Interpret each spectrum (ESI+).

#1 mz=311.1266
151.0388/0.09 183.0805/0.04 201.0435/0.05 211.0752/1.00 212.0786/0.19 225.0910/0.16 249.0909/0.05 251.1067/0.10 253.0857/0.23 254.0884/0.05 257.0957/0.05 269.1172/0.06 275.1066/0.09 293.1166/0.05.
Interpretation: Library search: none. Formula candidates: C19H19O4+ (82% of fragment height); C11H23N2O6S+ (87% of fragment height); C14H20ClN4O2+ (82% of fragment height). Assuming C19H19O4+: fragments: 293.1166 C19H17O3+, 275.1066 C19H15O2+, 269.1172 C17H17O3+, 257.0957 C19H13O+, 253.0857 C16H13O3+, 251.1067 C17H15O2+, 249.0909 C17H13O2+, 225.0910 C15H13O2+, 211.0752 C14H11O2+, 183.0805 C13H11O+, 151.0388 C8H7O3+. Elutes at 2.0 min.

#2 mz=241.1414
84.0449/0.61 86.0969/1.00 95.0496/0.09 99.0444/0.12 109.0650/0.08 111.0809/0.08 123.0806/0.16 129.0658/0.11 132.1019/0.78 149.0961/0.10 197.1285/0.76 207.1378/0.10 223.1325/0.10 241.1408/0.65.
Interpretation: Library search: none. Formula: undetermined. Fragments with one fitting formula: 149.0961 C10H13O+, 132.1019 C6H14NO2+, 86.0969 C5H12N+. Possible markers: 86.0969 (leucine or isoleucine immonium). Elutes at 2.0 min.

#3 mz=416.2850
89.0602/1.00 [C4H9O2+] 90.0634/0.05 133.0860/0.92 [C6H13O3+] 134.0893/0.07 177.1120/0.37 [C8H17O4+] 221.1381/0.05 [C10H21O5+] 283.1749/0.06 [C12H27O7+] 327.2008/0.05 [C14H31O8+ (loss of C4H11NO)] 371.2272/0.66 [C16H35O9+ (loss of C2H7N)] 372.2306/0.15 416.2855/0.15 [C18H42NO9+ precursor].
Interpretation: C18H42NO9+; most likely C18H38O9 as [M+NH4]+. No structure assigned. Likely class: Organooxygen compounds. Estimated probability 0.84. Elutes at 2.0 min.
Chance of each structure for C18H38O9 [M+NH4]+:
- 0.41 3,6,9,12,15,18,21,24-octaoxahexacosan-1-ol, CCOCCOCCOCCOCCOCCOCCOCCOCCO
- 0.59 something else

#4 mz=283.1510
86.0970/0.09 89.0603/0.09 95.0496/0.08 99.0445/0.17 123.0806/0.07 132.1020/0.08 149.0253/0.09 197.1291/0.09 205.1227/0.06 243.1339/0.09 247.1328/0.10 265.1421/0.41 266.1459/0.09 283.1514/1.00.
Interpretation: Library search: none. Formula: undetermined. Neutral losses: H2O to 265.1421. Fragments with one fitting formula: 132.1020 C6H14NO2+, 99.0445 C5H7O2+, 89.0603 C4H9O2+, 86.0970 C5H12N+. Possible markers: 89.0603 (polyethylene glycol unit), 86.0970 (leucine or isoleucine immonium). Elutes at 2.0 min.

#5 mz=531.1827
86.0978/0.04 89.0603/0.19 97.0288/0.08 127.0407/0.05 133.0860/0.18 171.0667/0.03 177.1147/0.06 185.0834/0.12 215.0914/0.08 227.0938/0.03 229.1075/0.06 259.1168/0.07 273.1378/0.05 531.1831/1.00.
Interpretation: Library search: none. Formula: undetermined. Fragments with one fitting formula: 171.0667 C9H7N4+, 133.0860 C6H13O3+, 97.0288 C5H5O2+, 89.0603 C4H9O2+. Possible markers: 133.0860 (polyethylene glycol unit), 89.0603 (polyethylene glycol unit). Elutes at 2.0 min.

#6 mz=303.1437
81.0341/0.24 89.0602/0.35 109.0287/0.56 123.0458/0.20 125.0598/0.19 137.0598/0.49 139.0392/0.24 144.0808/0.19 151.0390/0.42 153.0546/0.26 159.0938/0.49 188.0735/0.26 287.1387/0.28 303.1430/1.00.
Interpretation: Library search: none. Formula: undetermined. Fragments with one fitting formula: 153.0546 C8H9O3+, 144.0808 C10H10N+, 139.0392 C7H7O3+, 125.0598 C7H9O2+, 109.0287 C6H5O2+, 89.0602 C4H9O2+, 81.0341 C5H5O+. Possible markers: 89.0602 (polyethylene glycol unit). Elutes at 2.0 min.

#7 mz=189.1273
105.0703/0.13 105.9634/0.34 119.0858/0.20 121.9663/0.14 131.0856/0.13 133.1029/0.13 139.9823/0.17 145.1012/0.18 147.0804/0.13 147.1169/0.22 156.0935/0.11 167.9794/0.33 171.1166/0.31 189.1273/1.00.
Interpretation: The ion is C13H17O+. Elutes at 2.0 min.

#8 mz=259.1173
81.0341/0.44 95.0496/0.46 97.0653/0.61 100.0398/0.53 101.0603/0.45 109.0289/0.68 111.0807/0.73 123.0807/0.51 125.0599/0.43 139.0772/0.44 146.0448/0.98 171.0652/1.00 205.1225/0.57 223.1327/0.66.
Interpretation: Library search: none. Formula: undetermined. Neutral losses: C6H10O5 to 97.0653. Fragments with one fitting formula: 125.0599 C7H9O2+, 123.0807 C8H11O+, 111.0807 C7H11O+, 109.0289 C6H5O2+, 101.0603 C5H9O2+, 100.0398 C4H6NO2+, 97.0653 C6H9O+, 95.0496 C6H7O+, 81.0341 C5H5O+. Elutes at 2.0 min.

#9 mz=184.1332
81.0705/0.12 [C6H9+] 93.0703/0.16 [C7H9+ (loss of C3H9NO2)] 95.0495/0.13 [C6H7O+ (loss of C4H11NO)] 95.0860/0.14 [C7H11+ (loss of C3H7NO2)] 97.0652/0.17 [C6H9O+ (loss of C4H9NO)] 107.0859/0.14 [C8H11+ (loss of C2H7NO2)] 109.0651/0.20 [C7H9O+ (loss of C3H9NO)] 123.0807/0.22 [C8H11O+ (loss of C2H7NO)] 125.0599/0.61 [C7H9O2+ (loss of C3H9N)] 137.0962/0.11 [C9H13O+ (loss of CH5NO)] 139.0756/0.12 [C8H11O2+ (loss of C2H7N)] 153.0546/1.00 154.0625/0.29 156.1383/0.19 [C9H18NO+ (loss of CO)].
Interpretation: C10H18NO2+; most likely C10H14O2 as [M+NH4]+. No structure assigned. Estimated probability 0.94. Elutes at 2.0 min.

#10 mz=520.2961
81.0340/0.23 [C5H5O+] 89.0602/0.77 [C4H9O2+] 109.0287/0.35 [C6H5O2+] 125.0599/0.27 [C7H9O2+] 127.0391/0.24 [C6H7O3+] 133.0860/0.60 [C6H13O3+] 151.0965/0.26 [C6H15O4+] 153.0546/1.00 [C8H9O3+] 171.0651/0.25 [C8H11O4+] 195.1227/0.42 [C8H19O5+] 215.0913/0.40 [C10H15O5+] 259.1174/0.60 [C12H19O6+] 303.1435/0.44 347.1697/0.27.
Interpretation: C21H46NO13+; most likely C21H42O13 as [M+NH4]+. No structure assigned. Likely class: Organooxygen compounds. Estimated probability 0.81. Elutes at 2.0 min.

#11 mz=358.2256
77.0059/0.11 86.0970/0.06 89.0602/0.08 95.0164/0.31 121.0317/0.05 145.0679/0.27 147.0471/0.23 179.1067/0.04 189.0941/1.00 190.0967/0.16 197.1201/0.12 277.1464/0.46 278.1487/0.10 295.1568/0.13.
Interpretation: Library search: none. Formula: undetermined. Fragments with one fitting formula: 89.0602 C4H9O2+, 86.0970 C5H12N+. Elutes at 2.0 min.

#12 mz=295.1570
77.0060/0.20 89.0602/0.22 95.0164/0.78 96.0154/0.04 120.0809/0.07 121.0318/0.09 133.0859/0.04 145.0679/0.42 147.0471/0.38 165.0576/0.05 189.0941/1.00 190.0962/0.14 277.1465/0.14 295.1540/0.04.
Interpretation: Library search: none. Formula candidates: C13H27O5S+ (74% of fragment height). The first would be C13H26O5S as [M+H]+. Assuming C13H27O5S+: fragments: 277.1465 C13H25O4S+, 189.0941 C9H17O2S+, 165.0576 C6H13O3S+, 147.0471 C6H11O2S+, 145.0679 C7H13OS+, 133.0859 C6H13O3+, 121.0318 C4H9O2S+, 95.0164 C2H7O2S+, 89.0602 C4H9O2+, 77.0060 C2H5OS+. Neutral losses: H2O to 277.1465. Elutes at 2.0 min.

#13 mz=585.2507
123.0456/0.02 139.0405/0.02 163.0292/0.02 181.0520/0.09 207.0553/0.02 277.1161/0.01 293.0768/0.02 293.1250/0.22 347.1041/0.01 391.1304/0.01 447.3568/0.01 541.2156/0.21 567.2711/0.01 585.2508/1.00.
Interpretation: Ion formula probably C23H46KO14+. This ion alone may not settle the call. Elutes at 2.0 min.

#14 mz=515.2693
81.0340/0.28 [C5H5O+] 87.0446/0.21 [C4H7O2+] 89.0602/0.94 [C4H9O2+] 97.0288/0.21 [C5H5O2+] 109.0287/0.45 [C6H5O2+] 125.0598/0.29 [C7H9O2+] 133.0860/0.72 [C6H13O3+] 153.0546/1.00 [C8H9O3+] 171.0652/0.23 [C8H11O4+] 185.0808/0.26 [C9H13O4+] 215.0913/0.28 [C10H15O5+] 259.1174/0.46 [C12H19O6+] 303.1435/0.53 347.1696/0.38.
Interpretation: Ion formula probably C22H43O13+. Estimated probability 0.56. Elutes at 2.0 min.

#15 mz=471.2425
81.0340/0.30 [C5H5O+] 87.0446/0.20 [C4H7O2+] 89.0602/0.60 [C4H9O2+] 97.0288/0.16 [C5H5O2+] 109.0287/0.27 [C6H5O2+] 125.0598/0.25 [C7H9O2+] 133.0860/0.52 [C6H13O3+] 141.0545/0.20 [C7H9O3+] 153.0546/1.00 [C8H9O3+] 171.0652/0.22 [C8H11O4+] 185.0807/0.16 [C9H13O4+] 215.0912/0.27 [C10H15O5+] 259.1174/0.49 [C12H19O6+] 303.1434/0.45.
Interpretation: C20H39O12+; most likely C20H38O12 as [M+H]+. No structure assigned. Estimated probability 0.77. Elutes at 2.1 min.

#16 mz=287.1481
107.0495/0.28 [C7H7O+] 123.0442/0.19 [C7H7O2+] 135.0441/0.06 [C8H7O2+] 135.0804/0.14 [C9H11O+] 139.0389/0.08 [C7H7O3+] 163.0752/0.54 164.0786/0.07 167.0702/1.00 [C9H11O3+] 168.0760/0.11 193.0858/0.06 [C11H13O3+ (loss of C3H10O3)] 195.1015/0.41 [C11H15O3+ (loss of C3H8O3)] 196.1047/0.06 211.0965/0.07 [C11H15O4+ (loss of C3H8O2)] 213.1120/0.38 [C11H17O4+ (loss of C3H6O2)].
Interpretation: C14H23O6+; most likely C14H22O6 as [M+H]+. No structure assigned. Estimated probability 0.88. Elutes at 2.1 min.
Chance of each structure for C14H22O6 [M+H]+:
- 0.14 COc1cc(CCCO)cc(OC)c1OC(CO)CO
- 0.86 something else

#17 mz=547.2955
81.0340/0.25 [C5H5O+] 87.0446/0.23 [C4H7O2+] 89.0602/0.88 [C4H9O2+] 109.0287/0.53 [C6H5O2+] 125.0598/0.26 [C7H9O2+] 133.0860/0.67 [C6H13O3+] 153.0545/1.00 [C8H9O3+] 171.0650/0.21 [C8H11O4+] 197.0807/0.23 [C10H13O4+] 215.0913/0.20 [C10H15O5+] 259.1173/0.34 [C12H19O6+] 303.1434/0.65 347.1696/0.73 391.1958/0.23.
Interpretation: Ion formula probably C23H47O14+. This ion alone may not settle the call. Estimated probability 0.76. Elutes at 2.1 min.

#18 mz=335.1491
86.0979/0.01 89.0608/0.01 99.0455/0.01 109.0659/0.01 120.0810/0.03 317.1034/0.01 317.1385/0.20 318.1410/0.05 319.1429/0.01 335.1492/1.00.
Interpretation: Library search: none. Formula: undetermined. Neutral losses: H2O to 317.1385. Fragments with one fitting formula: 120.0810 C8H10N+. Elutes at 2.1 min.

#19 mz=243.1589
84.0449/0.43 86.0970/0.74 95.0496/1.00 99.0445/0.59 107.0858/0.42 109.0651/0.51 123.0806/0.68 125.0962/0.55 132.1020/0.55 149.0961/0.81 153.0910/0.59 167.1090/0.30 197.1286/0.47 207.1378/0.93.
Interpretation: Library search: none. Formula: undetermined. Neutral losses: 2 H2O to 207.1378. Fragments with one fitting formula: 125.0962 C8H13O+, 123.0806 C8H11O+, 109.0651 C7H9O+, 107.0858 C8H11+, 99.0445 C5H7O2+, 95.0496 C6H7O+, 86.0970 C5H12N+. Possible markers: 86.0970 (leucine or isoleucine immonium). Elutes at 2.1 min.

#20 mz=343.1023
81.0340/0.07 [C5H5O+] 85.0290/0.05 [C4H5O2+] 89.0602/0.12 [C4H9O2+] 109.0286/0.04 [C6H5O2+] 133.0860/0.09 [C6H13O3+] 140.0469/0.05 155.0701/0.06 [C8H11O3+] 163.0752/0.04 [C10H11O2+] 181.0494/1.00 [C9H9O4+] 182.0528/0.12 325.0917/0.07 [C15H17O8+ (loss of H2O)] 327.2014/0.05.
Interpretation: [M+H-H2O]+ of C15H20O10; a weak lead is COc1cc(C(=O)OCC2OC(O)C(O)C(O)C2O)cc(OC)c1O or something close to it. Estimated probability 0.51. Elutes at 2.1 min.
Chance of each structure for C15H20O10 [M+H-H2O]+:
- 0.38 COc1cc(C(=O)OCC2OC(O)C(O)C(O)C2O)cc(OC)c1O
- 0.09 Benzoic acid + 1O, 2MeO, O-Hex, COc1cc(C(=O)OC2OC(CO)C(O)C(O)C2O)cc(OC)c1O
- 0.53 something else

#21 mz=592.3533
81.0340/0.24 [C5H5O+] 87.0446/0.26 [C4H7O2+] 89.0602/0.87 [C4H9O2+] 109.0287/0.54 [C6H5O2+] 125.0598/0.27 [C7H9O2+] 133.0859/0.78 [C6H13O3+] 153.0545/1.00 [C8H9O3+] 197.0808/0.30 [C10H13O4+] 215.0912/0.27 [C10H15O5+] 259.1173/0.42 [C12H19O6+] 303.1434/0.58 [C14H23O7+] 347.1695/0.83 348.1731/0.19 391.1957/0.42.
Interpretation: C25H54NO14+; most likely C25H50O14 as [M+NH4]+. No structure assigned. Estimated probability 0.80. Elutes at 2.1 min.

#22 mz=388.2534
86.0978/0.05 87.0446/0.08 [C4H7O2+] 89.0602/1.00 [C4H9O2+] 95.0506/0.05 107.0869/0.06 123.0443/0.12 [C7H7O2+] 133.0860/0.70 [C6H13O3+] 134.0911/0.06 137.0962/0.08 [C9H13O+] 165.0569/0.06 177.1120/0.26 [C8H17O4+] 219.0682/0.07 371.2272/0.31 [C16H35O9+ (loss of NH3)] 372.2298/0.08.
Interpretation: Likely Octaethylene glycol, OCCOCCOCCOCCOCCOCCOCCOCCO (C16H34O9, [M+NH4]+). Likely class: Organooxygen compounds. Estimated probability 0.87. Elutes at 2.1 min.
Chance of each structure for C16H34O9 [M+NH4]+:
- 0.87 Octaethylene glycol, OCCOCCOCCOCCOCCOCCOCCOCCO
- 0.13 something else

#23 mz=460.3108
87.0446/0.06 [C4H7O2+] 89.0602/1.00 [C4H9O2+] 90.0634/0.05 133.0859/0.89 [C6H13O3+] 134.0893/0.06 177.1120/0.31 [C8H17O4+] 221.1381/0.06 [C10H21O5+] 265.1419/0.06 415.2531/0.39 [C18H39O10+ (loss of C2H7N)] 416.2567/0.11 460.3111/0.15 [C20H46NO10+ precursor].
Interpretation: [M+NH4]+ of C20H42O10; best candidate, uncertain: PEG-10EO, CCOCCOCCOCCOCCOCCOCCOCCOCCOCCO. Likely class: Organooxygen compounds. Estimated probability 0.55. Elutes at 2.1 min.
Chance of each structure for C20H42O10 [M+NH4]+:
- 0.55 PEG-10EO, CCOCCOCCOCCOCCOCCOCCOCCOCCOCCO
- 0.45 something else

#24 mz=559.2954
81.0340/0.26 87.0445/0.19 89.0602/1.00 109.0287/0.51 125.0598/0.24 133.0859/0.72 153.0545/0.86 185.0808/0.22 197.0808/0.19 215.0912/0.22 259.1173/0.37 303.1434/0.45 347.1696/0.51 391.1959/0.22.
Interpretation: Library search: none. Formula: undetermined. Fragments with one fitting formula: 133.0859 C6H13O3+, 125.0598 C7H9O2+, 109.0287 C6H5O2+, 89.0602 C4H9O2+, 87.0445 C4H7O2+, 81.0340 C5H5O+. Possible markers: 133.0859 (polyethylene glycol unit), 89.0602 (polyethylene glycol unit). Elutes at 2.1 min.

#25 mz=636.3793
87.0445/0.26 [C4H7O2+] 89.0602/1.00 [C4H9O2+] 109.0287/0.47 [C6H5O2+] 125.0598/0.24 [C7H9O2+] 133.0859/0.87 [C6H13O3+] 153.0545/0.91 [C8H9O3+] 177.1120/0.24 [C8H17O4+] 197.0807/0.25 [C10H13O4+] 215.0911/0.24 [C10H15O5+] 259.1174/0.32 [C12H19O6+] 303.1433/0.43 [C14H23O7+] 347.1696/0.55 [C16H27O8+] 391.1957/0.55 435.2216/0.21.
Interpretation: Ion formula probably C27H58NO15+. The call may need more than this one scan. Estimated probability 0.61. Elutes at 2.1 min.
Chance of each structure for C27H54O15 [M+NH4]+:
- 0.07 O=C(O)CCOCCOCCOCCOCCOCCOCCOCCOCCOCCOCCOCCOCCO
- 0.07 COC(=O)COCCOCCOCCOCCOCCOCCOCCOCCOCCOCCOCCOCCO
- 0.86 something else

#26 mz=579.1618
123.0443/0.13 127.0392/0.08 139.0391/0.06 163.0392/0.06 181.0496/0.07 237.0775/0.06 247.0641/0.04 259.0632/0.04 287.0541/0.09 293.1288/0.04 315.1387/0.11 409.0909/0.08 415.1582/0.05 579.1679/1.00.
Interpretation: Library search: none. Formula: undetermined. Fragments with one fitting formula: 139.0391 C7H7O3+, 127.0392 C6H7O3+, 123.0443 C7H7O2+. Elutes at 2.2 min.

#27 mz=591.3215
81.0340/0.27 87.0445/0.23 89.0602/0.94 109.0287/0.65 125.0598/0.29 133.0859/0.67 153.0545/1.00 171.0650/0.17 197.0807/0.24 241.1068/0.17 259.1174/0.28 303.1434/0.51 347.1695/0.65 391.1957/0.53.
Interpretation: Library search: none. Formula: undetermined. Fragments with one fitting formula: 133.0859 C6H13O3+, 125.0598 C7H9O2+, 109.0287 C6H5O2+, 89.0602 C4H9O2+, 87.0445 C4H7O2+, 81.0340 C5H5O+. Possible markers: 133.0859 (polyethylene glycol unit), 89.0602 (polyethylene glycol unit). Elutes at 2.2 min.

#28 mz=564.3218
81.0340/0.21 [C5H5O+] 87.0446/0.21 [C4H7O2+] 89.0602/0.65 [C4H9O2+] 109.0287/0.38 [C6H5O2+] 125.0598/0.23 [C7H9O2+] 133.0859/0.55 [C6H13O3+] 153.0545/1.00 [C8H9O3+] 171.0650/0.16 [C8H11O4+] 197.0807/0.24 [C10H13O4+] 215.0913/0.19 [C10H15O5+] 259.1173/0.39 [C12H19O6+] 303.1434/0.62 [C14H23O7+] 347.1696/0.65 391.1958/0.25.
Interpretation: C23H50NO14+; most likely C23H46O14 as [M+NH4]+. No structure assigned. Estimated probability 0.77. Elutes at 2.2 min.

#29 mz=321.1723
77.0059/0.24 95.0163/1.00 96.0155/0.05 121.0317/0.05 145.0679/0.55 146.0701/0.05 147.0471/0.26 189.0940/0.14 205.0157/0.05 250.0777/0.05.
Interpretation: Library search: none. Formula candidates: C15H29O5S+ (71% of fragment height). Elutes at 2.2 min.

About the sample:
Listed for the study as a whole: Homo sapiens, environmental samples
Instrument: Orbitrap (Q-Exactive)
Study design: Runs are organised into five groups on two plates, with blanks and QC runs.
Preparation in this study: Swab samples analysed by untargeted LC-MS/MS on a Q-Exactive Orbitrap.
Material: swab
